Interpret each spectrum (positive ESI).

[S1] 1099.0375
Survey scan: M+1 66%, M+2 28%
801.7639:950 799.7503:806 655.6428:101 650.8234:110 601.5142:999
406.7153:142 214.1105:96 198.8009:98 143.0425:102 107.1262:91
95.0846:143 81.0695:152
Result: Composition C71H136NO6+; not identified further. Class: Glycerolipids. RT 17.3 min. Collision energy 27.
Peaks: 81.0695 C6H9+; 95.0846 C7H11+; 799.7503 C53H99O4+; 801.7639 C53H101O4+

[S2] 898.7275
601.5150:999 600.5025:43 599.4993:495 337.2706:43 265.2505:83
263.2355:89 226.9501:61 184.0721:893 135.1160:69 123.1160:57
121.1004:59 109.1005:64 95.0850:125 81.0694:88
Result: A weak lead: PC 44:2, C52H100NO8P, [M+H]+. This spectrum alone may not be enough to confirm it. The spectrum may be mixed. RT 17.3 min. Collision energy 27.
Peaks: 81.0694 C6H9+; 95.0850 C7H11+; 109.1005 C8H13+; 121.1004 C9H13+; 123.1160 C9H15+; 135.1160 C10H15+; 184.0721 C5H15NO4P+; 263.2355 C18H31O+; 265.2505 C18H33O+; 337.2706 C21H37O3+; 601.5150 C39H69O4+

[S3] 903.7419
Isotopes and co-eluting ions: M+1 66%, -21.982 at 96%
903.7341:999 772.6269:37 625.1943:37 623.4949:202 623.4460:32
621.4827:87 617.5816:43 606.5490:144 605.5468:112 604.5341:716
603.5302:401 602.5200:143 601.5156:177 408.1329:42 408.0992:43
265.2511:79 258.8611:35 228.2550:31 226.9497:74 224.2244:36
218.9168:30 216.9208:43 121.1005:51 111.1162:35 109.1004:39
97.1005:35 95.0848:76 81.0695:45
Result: Likely formula C57H100O6 ([M+Na]+, ion C57H100NaO6+). This scan alone may not settle the call. RT 17.4 min. Collision energy 27.
Peaks: 81.0695 C6H9+; 95.0848 C7H11+; 97.1005 C7H13+; 109.1004 C8H13+; 111.1162 C8H15+; 121.1005 C9H13+; 265.2511 C18H33O+; 623.4949 C39H68NaO4+; 903.7341 C57H100NaO6+ precursor

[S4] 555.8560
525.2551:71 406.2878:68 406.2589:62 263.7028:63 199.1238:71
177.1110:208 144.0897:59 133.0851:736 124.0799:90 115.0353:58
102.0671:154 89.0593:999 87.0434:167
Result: Low-mass fragments fit 89.0593 C4H9O2+, 87.0434 C4H7O2+. Possible markers: 89.0593 (polyethylene glycol unit). The spectrum may be mixed. RT 17.7 min. Collision energy 27.

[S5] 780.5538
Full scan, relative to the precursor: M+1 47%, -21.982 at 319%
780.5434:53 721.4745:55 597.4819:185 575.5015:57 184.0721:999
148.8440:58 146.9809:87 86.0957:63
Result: Best ion formula, uncertain: C42H80NNaO8P+. Class: Glycerophospholipids. RT 17.9 min. Collision energy 27.
Peaks: 86.0957 C5H12N+; 146.9809 C2H5NaO4P+; 721.4745 C39H71NaO8P+; 780.5434 C42H80NNaO8P+ precursor

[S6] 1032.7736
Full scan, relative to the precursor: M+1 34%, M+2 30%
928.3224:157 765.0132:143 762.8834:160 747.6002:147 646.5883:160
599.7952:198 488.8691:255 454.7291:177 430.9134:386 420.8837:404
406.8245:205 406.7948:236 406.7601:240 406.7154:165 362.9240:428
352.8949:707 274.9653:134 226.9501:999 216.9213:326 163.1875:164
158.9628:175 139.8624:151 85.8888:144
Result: Likely salt cluster ion: C14O14ClF21Na9+. RT 18.0 min. Collision energy 27.

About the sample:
Source: Helicoverpa armigera
Acquired on: Thermo Fusion Tribrid Orbitrap
Medium: artificial diet
Method: positive mode
Time: mid response (12-24 h)
Material: whole larvae
Treatment: artificial diet (control)
Run details: sample source: Mid
Project: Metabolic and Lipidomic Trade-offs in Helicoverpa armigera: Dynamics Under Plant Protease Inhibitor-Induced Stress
